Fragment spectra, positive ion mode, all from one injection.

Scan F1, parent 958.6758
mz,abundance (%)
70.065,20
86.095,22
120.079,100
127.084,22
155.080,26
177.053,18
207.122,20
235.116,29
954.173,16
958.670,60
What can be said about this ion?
Fragments with one fitting formula: 86.095 C5H12N+, 70.065 C4H8N+. Commonly read as 86.095 (leucine or isoleucine immonium), 70.065 (proline immonium), though other structures fit. Observed at 267 s.

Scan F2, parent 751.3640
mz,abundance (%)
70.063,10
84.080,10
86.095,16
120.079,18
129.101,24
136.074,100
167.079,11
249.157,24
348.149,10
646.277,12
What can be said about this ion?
Fragments with one fitting formula: 86.095 C5H12N+, 84.080 C5H10N+, 70.063 C4H8N+. Commonly read as 86.095 (leucine or isoleucine immonium), though other structures fit. Observed at 268 s.

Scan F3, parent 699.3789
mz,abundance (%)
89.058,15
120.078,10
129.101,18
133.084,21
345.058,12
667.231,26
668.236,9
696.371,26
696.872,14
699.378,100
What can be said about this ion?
Fragments with one fitting formula: 89.058 C4H9O2+. Commonly read as 89.058 (polyethylene glycol unit), though other structures fit. Observed at 269 s.

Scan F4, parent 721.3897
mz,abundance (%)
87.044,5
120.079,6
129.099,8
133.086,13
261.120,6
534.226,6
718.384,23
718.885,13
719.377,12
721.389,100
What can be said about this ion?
Fragments with one fitting formula: 87.044 C4H7O2+. Observed at 270 s.

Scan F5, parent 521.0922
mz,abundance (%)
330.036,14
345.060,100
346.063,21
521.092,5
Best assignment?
Ion formula C23H21O14+; adduct and structure open. Observed at 274 s.

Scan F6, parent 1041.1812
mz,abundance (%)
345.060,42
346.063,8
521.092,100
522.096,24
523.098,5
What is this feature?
Ion formula C46H41O28+; adduct and structure open. Much of the strong signal is not assigned to this ion. Observed at 275 s.

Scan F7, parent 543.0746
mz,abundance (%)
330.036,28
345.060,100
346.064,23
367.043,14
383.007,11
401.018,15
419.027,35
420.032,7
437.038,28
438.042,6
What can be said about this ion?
Ion formula C23H20NaO14+; adduct and structure open. Observed at 277 s.

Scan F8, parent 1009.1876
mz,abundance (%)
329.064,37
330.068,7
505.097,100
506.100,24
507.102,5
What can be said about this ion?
Tentative composition C46H41O26+. This scan alone may not settle the call. Observed at 281 s.

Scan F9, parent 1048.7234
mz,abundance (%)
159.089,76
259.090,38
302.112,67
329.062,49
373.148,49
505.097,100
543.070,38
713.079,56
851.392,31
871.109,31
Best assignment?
Unknown. Observed at 282 s.

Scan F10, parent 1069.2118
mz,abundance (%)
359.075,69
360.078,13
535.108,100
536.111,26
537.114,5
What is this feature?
Ion formula C48H45O28+; adduct and structure open. Much of the strong signal is not assigned to this ion. Observed at 284 s.

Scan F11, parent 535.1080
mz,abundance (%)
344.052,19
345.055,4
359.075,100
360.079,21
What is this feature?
C24H23O14+; most likely C24H22O14 as [M+H]+. No structure assigned. Observed at 286 s.

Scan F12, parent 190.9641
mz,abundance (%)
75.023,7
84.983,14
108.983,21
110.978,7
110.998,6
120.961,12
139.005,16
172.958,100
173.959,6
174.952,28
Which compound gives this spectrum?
C7H5Cl2O2+; most likely C7H4Cl2O2 as [M+H]+. No structure assigned. Much of the strong signal is not assigned to this ion. Observed at 296 s.

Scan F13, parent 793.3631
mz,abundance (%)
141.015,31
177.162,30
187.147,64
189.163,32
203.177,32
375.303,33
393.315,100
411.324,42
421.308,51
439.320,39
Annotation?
No annotation. Observed at 297 s.

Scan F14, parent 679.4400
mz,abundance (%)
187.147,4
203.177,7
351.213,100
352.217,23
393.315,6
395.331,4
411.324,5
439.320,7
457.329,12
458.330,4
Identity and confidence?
Formula candidates: C38H63O10+, score 0.20. Observed at 300 s.

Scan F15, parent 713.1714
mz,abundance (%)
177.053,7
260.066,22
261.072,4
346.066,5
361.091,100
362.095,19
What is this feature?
Formula candidates: C34H33O17+, score 0.18; C31H37O17S+, score 0.15. Observed at 313 s.

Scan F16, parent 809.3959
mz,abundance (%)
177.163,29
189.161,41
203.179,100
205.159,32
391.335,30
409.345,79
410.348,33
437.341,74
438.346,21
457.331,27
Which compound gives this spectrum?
Tentative composition C41H61O16+. Observed at 319 s.
Candidates for C41H60O16 [M+H]+, with the chance of each: CC1(C)CCC2(C(=O)O)CCC3(C)C(=CCC4C5(C)CCC(OC6OC(C(=O)O)C7OC(O)(C(=O)O)C(OCC(=O)O)OC7C6O)C(C)(CO)C5CCC43C)C2C1 (in silico) (0.13); other (0.87)
Assigned peaks: 177.163 C13H21+; 189.161 C14H21+; 203.179 C15H23+; 205.159 C14H21O+; 409.345 C29H45O+; 457.331 C29H45O4+

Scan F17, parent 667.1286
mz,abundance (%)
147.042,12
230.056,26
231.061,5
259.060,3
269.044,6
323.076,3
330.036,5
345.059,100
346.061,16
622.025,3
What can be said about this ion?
Tentative composition C32H27O16+. Observed at 322 s.
Assigned peaks: 147.042 C9H7O2+; 269.044 C15H9O5+

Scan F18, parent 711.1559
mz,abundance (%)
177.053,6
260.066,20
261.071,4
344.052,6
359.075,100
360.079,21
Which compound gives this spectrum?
Tentative composition C34H31O17+. Observed at 335 s.
Assigned peaks: 177.053 C10H9O3+

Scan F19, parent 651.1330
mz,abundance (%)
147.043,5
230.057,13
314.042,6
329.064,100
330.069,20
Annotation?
Formula candidates: C32H27O15+, score 0.33. Observed at 335 s.

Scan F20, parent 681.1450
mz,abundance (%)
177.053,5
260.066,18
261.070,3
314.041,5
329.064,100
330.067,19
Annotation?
Tentative composition C33H29O16+. Observed at 338 s.
Assigned peaks: 177.053 C10H9O3+

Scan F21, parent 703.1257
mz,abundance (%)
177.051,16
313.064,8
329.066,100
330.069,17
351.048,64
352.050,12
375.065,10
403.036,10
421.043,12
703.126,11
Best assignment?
Tentative composition C33H28NaO16+. Another ion of the same compound would help confirm this. Observed at 339 s.

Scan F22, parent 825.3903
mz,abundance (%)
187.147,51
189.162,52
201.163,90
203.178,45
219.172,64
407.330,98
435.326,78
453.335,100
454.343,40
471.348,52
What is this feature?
No annotation. Observed at 345 s.

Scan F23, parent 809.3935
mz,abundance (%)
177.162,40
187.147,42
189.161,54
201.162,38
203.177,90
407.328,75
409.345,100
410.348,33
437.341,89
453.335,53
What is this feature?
Tentative composition C41H61O16+. Observed at 373 s.
Candidates for C41H60O16 [M+H]+, with the chance of each: CC1(C)CCC2(C(=O)O)CCC3(C)C(=CCC4C5(C)CCC(OC6OC(C(=O)O)C7OC(O)(C(=O)O)C(OCC(=O)O)OC7C6O)C(C)(CO)C5CCC43C)C2C1 (in silico) (0.13); other (0.87)
Assigned peaks: 177.162 C13H21+; 187.147 C14H19+; 189.161 C14H21+; 201.162 C15H21+; 203.177 C15H23+; 409.345 C29H45O+

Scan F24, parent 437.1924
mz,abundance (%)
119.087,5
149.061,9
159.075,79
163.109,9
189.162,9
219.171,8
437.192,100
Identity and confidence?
Tentative composition C24H30NaO6+. This scan alone may not settle the call. Observed at 380 s.
Assigned peaks: 159.075 C9H12NaO+; 189.162 C14H21+; 437.192 C24H30NaO6+ precursor

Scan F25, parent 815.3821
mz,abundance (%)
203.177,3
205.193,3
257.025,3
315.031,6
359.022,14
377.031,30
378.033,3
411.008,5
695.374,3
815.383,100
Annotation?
[M+Na]+ of C41H60O15; a weak lead is Betavulgaroside II, CC1(C)CCC2(C(=O)O)CCC3(C)C(=CCC4C5(C)CCC(OC6OC(C(=O)O)C7OC(O)(C(=O)O)C(OCC(=O)O)OC7C6O)C(C)(C)C5CCC43C)C2C1 or something close to it. Observed at 389 s.
Candidates for C41H60O15 [M+Na]+, with the chance of each: Betavulgaroside II, CC1(C)CCC2(C(=O)O)CCC3(C)C(=CCC4C5(C)CCC(OC6OC(C(=O)O)C7OC(O)(C(=O)O)C(OCC(=O)O)OC7C6O)C(C)(C)C5CCC43C)C2C1 (0.52); other (0.48)
Assigned peaks: 203.177 C15H23+; 359.022 C13H11O12+

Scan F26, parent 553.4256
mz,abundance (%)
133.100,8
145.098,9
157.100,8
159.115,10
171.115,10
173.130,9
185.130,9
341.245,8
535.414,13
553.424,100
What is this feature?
Tentative composition C36H57O4+. Observed at 402 s.
Assigned peaks: 133.100 C10H13+; 145.098 C11H13+; 157.100 C12H13+; 159.115 C12H15+; 171.115 C13H15+; 173.130 C13H17+; 185.130 C14H17+; 341.245 C23H33O2+; 535.414 C36H55O3+ loss of H2O; 553.424 C36H57O4+ precursor

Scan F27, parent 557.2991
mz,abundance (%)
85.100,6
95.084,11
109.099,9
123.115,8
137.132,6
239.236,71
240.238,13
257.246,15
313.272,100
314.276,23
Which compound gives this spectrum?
A weak lead: SQMG 16:0, C25H48O11S, [M+H]+. Observed at 413 s.
Assigned peaks: 85.100 C6H13+; 95.084 C7H11+; 109.099 C8H13+; 123.115 C9H15+; 137.132 C10H17+; 239.236 C16H31O+; 257.246 C16H33O2+; 313.272 C19H37O3+

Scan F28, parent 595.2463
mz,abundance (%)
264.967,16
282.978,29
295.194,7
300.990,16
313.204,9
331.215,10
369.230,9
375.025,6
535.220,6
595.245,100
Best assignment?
Neutral losses: C2H4O2 to 535.220. Observed at 414 s.

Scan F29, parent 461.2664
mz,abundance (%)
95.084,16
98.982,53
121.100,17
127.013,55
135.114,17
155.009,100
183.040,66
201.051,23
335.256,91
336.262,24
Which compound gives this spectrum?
[M+H]+ of C23H41O7P; a weak lead is CCC=CCC=CCC=CCCCCCCCC(=O)OCC(O)COP(=O)(O)OCC or something close to it. Likely class: Glycerophospholipids. Observed at 425 s.
Candidates for C23H41O7P [M+H]+, with the chance of each: CCC=CCC=CCC=CCCCCCCCC(=O)OCC(O)COP(=O)(O)OCC (0.43); CCC=CCC=CCC=CCCCCCCCC(=O)OC(CO)COP(=O)(O)OCC (in silico) (0.04); other (0.53)
Assigned peaks: 95.084 C7H11+; 98.982 H4O4P+; 121.100 C9H13+; 127.013 C2H8O4P+; 135.114 C10H15+; 155.009 C3H8O5P+; 183.040 C5H12O5P+; 335.256 C21H35O3+

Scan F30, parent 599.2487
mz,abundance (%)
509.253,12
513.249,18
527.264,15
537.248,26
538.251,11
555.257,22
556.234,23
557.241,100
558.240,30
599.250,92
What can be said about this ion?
Neutral losses: CO2 to 555.257, C3H2O3 to 513.249. Formula candidates: C38H35N2O5+, score 0.14. Observed at 443 s.

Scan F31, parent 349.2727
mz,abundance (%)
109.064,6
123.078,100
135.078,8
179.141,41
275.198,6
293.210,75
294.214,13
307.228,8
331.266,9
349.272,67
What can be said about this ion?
C22H37O3+; most likely C22H36O3 as [M+H]+. No structure assigned. Observed at 464 s.
Candidates for C22H36O3 [M+H]+, with the chance of each: CCCC=Cc1oc(CCCCCCCCCCC(=O)O)c(C)c1C (0.24); other (0.76)
Assigned peaks: 109.064 C7H9O+; 123.078 C8H11O+; 135.078 C9H11O+; 179.141 C12H19O+; 275.198 C18H27O2+ loss of C4H10O; 293.210 C18H29O3+ loss of C4H8; 349.272 C22H37O3+ precursor

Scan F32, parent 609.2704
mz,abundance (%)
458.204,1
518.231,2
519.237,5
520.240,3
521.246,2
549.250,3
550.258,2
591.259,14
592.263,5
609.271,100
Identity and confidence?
Neutral losses: H2O to 591.259, C2H4O2 to 549.250. Formula candidates: C40H37N2O4+, score 0.16; C35H37N4O6+, score 0.09. Observed at 477 s.

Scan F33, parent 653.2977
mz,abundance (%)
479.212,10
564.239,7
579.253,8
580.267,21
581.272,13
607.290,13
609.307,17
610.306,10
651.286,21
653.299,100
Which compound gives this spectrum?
Neutral losses: CO2 to 609.307, CH2O2 to 607.290. Formula candidates: C29H49O16+, score 0.53; C30H45N4O12+, score 0.13. Top candidate: [M+H]+ of C29H48O16. Assuming C29H49O16+: peaks explained: 609.307 C28H49O14+, 607.290 C28H47O14+, 581.272 C26H45O14+, 579.253 C26H43O14+, 479.212 C21H35O12+. Observed at 497 s.

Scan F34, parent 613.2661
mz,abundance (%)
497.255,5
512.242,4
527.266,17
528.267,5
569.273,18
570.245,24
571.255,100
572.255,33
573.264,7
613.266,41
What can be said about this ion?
Neutral losses: C2H2O to 571.255, CO2 to 569.273, C3H2O3 to 527.266. Observed at 498 s.

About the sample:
Source given for the study: food metagenome
MS platform: maXis
Method: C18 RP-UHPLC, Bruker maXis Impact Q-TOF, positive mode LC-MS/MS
Extract: ethanol
Material: food and beverage
Study: Global Foodomics dataset 3500
MassIVE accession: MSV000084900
